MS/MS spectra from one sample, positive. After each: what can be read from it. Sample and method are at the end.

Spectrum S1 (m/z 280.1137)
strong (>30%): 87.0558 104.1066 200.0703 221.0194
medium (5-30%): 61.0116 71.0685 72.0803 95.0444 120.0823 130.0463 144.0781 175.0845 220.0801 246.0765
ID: Small ions: 104.1066 C5H14NO+, 87.0558 C3H7N2O+, 72.0803 C4H10N+. Possible markers: 104.1066 (choline).

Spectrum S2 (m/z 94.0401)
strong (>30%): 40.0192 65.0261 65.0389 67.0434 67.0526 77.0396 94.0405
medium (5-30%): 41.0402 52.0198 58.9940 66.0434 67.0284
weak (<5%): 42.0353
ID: Tentative composition C4H4N3+. The call may need more than this one scan. Some main peaks are unassigned, so the spectrum may be mixed.

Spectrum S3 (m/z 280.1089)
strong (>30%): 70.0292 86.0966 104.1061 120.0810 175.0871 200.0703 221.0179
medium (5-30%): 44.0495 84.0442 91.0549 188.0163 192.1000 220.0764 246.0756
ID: Small ions: 120.0810 C8H10N+, 91.0549 C7H7+, 86.0966 C5H12N+, 84.0442 C4H6NO+, 70.0292 C3H4NO+, 44.0495 C2H6N+. Possible markers: 120.0810 (phenylalanine immonium), 91.0549 (benzyl or tropylium), 86.0966 (leucine or isoleucine immonium).

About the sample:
Species: Homo sapiens
MS platform: 6545 Q-TOF LC/MS
Study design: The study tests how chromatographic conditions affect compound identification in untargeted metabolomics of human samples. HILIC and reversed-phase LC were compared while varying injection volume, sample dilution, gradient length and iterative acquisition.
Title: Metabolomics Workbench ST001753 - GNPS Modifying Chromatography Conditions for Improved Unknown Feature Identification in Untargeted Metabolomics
Keywords: GNPS
